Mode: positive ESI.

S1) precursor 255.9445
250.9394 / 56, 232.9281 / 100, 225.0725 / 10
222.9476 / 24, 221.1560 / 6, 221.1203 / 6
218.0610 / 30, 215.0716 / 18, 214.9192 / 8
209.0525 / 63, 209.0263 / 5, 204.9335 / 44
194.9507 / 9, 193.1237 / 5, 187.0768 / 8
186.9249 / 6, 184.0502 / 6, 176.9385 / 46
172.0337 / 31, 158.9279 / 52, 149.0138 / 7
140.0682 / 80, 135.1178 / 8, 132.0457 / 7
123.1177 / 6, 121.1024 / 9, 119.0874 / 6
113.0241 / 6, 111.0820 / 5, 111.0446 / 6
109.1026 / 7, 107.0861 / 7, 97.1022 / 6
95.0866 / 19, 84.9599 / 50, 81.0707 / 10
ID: Likely inorganic or metal-containing ion. Elutes at 2.9 min.

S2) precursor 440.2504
401.2303 / 3, 279.1609 / 13, 279.1308 / 3
232.0745 / 10, 231.0500 / 22 [C9H11O7+], 228.8766 / 3
213.0417 / 3, 202.1093 / 3, 191.1459 / 4
175.1716 / 11, 167.0716 / 3, 159.0306 / 3
158.1646 / 14, 157.1590 / 100 [C10H21O+], 145.0517 / 16
145.0310 / 3, 137.1338 / 2, 136.0638 / 2
134.1059 / 4, 133.1026 / 10, 128.0431 / 4
127.0392 / 83 [C6H7O3+], 123.1184 / 3, 109.0285 / 30 [C6H5O2+]
105.0184 / 58 [C3H5O4+], 102.0921 / 9, 99.0447 / 8 [C5H7O2+]
97.1014 / 18 [C7H13+], 97.0287 / 19 [C5H5O2+], 89.0604 / 3
87.0079 / 20 [C3H3O3+], 85.0286 / 50 [C4H5O2+], 84.0898 / 5
83.0857 / 87 [C6H11+], 81.0710 / 13, 81.0343 / 10 [C5H5O+]
ID: C19H38NO10+; most likely C19H34O10 as [M+NH4]+. No structure assigned. Elutes at 3.0 min.

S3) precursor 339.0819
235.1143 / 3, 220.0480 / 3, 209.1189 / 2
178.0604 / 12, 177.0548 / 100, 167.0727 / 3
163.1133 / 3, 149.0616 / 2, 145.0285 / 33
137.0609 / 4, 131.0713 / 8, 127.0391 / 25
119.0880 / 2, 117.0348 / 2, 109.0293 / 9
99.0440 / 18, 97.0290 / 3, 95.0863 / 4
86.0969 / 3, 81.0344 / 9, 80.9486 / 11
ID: Low-mass fragments fit 127.0391 C6H7O3+, 99.0440 C5H7O2+. No formula scored well. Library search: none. Elutes at 3.0 min.

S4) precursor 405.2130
351.1852 / 4, 257.2702 / 4, 252.7214 / 4
245.1176 / 8, 239.1014 / 4, 231.0541 / 15
166.0519 / 6, 157.1601 / 8, 145.0505 / 7 [C6H9O4+]
133.0868 / 9 [C6H13O3+], 127.0391 / 100 [C6H7O3+], 120.0822 / 5
119.0279 / 4, 109.0286 / 37 [C6H5O2+], 105.0191 / 9 [C3H5O4+]
99.0451 / 20 [C5H7O2+], 97.1021 / 5 [C7H13+], 97.0292 / 7 [C5H5O2+]
95.0864 / 7 [C7H11+], 89.0605 / 6 [C4H9O2+], 87.0084 / 5 [C3H3O3+]
86.0974 / 7, 85.0293 / 24 [C4H5O2+], 85.0249 / 3
83.0858 / 35 [C6H11+], 81.0705 / 5 [C6H9+], 81.0336 / 26 [C5H5O+]
ID: Best ion formula, uncertain: C19H33O9+. Elutes at 3.0 min.
Candidates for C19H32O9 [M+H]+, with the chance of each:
CC(C)=CCCC(C)CCOC1OC(COC(=O)CC(=O)O)C(O)C(O)C1O: 10%
other: 90%

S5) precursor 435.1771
426.2058 / 3, 417.1725 / 4, 383.1819 / 2
382.4249 / 2, 343.1326 / 6, 325.1227 / 3
275.1280 / 9 [C16H19O4+], 269.0921 / 15 [C15H13N2O3+], 225.1059 / 5
210.0862 / 3, 209.0810 / 27 [C11H13O4+], 208.0742 / 4
181.0859 / 15 [C10H13O3+], 181.0520 / 11 [C12H7NO+•], 177.0554 / 23 [C10H9O3+]
167.0718 / 4, 153.1290 / 4, 153.0929 / 9
150.0570 / 16, 149.0598 / 28 [C9H9O2+], 149.0234 / 16 [C8H5O3+]
137.0614 / 3, 135.1189 / 3, 133.0871 / 4
133.0486 / 3, 132.0444 / 62 [C8H6NO+], 127.0401 / 3
125.0605 / 4 [C7H9O2+], 121.0662 / 10, 107.0496 / 2
106.0660 / 4, 93.0547 / 100 [C3H9O3+], 93.0342 / 5 [C6H5O+]
89.0608 / 10, 86.0973 / 9 [C5H12N+], 75.0443 / 43 [C3H7O2+]
ID: C21H27N2O8+; most likely C21H26N2O8 as [M+H]+. No structure assigned. A better scan would help confirm this. Elutes at 3.0 min.
Candidates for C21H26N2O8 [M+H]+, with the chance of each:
O=C(Nc1ccc(Cc2ccc(NC(=O)OCC(O)CO)cc2)cc1)OCC(O)CO (in silico): 15%
other: 85%

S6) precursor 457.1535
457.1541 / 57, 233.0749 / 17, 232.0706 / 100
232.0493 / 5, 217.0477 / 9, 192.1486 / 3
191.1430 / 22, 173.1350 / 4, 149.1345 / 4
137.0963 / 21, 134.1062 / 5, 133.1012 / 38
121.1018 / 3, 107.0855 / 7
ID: Low-mass fragments fit 137.0963 C9H13O+, 133.1012 C10H13+, 107.0855 C8H11+. No formula scored well. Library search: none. Elutes at 3.0 min.

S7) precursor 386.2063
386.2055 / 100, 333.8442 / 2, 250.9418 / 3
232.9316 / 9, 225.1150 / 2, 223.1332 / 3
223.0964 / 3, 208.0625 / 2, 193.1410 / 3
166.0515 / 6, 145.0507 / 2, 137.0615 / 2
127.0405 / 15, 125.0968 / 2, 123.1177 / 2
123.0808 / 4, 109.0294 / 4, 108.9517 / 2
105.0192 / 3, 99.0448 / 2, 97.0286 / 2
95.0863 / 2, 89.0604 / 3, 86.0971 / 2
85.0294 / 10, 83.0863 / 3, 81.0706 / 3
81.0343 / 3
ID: Low-mass fragments fit 145.0507 C7H5N4+, 125.0968 C8H13O+, 123.0808 C8H11O+, 97.0286 C5H5O2+, 89.0604 C4H9O2+, 86.0971 C5H12N+. Possible markers: 89.0604 (polyethylene glycol unit). No formula scored well. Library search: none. Elutes at 3.0 min.

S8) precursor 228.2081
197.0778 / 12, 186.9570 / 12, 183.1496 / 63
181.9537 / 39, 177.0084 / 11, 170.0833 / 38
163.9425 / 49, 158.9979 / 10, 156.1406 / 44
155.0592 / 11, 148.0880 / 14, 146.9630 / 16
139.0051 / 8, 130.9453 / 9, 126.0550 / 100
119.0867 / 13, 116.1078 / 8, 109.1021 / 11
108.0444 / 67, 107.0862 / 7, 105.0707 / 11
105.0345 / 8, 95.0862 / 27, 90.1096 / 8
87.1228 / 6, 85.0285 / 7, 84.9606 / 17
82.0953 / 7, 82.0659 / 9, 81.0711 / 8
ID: Best ion formula, uncertain: C12H26N3O+. A better scan would help confirm this. Elutes at 3.0 min.

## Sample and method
Sample origin: Zea mays
Acquired on: Q-Exactive
Preparation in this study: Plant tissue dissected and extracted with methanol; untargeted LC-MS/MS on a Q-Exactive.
Material: corn plant tissue
Treatment: untreated control
Extract: methanol
Study: Corn-Bacillus Interaction V
Accession: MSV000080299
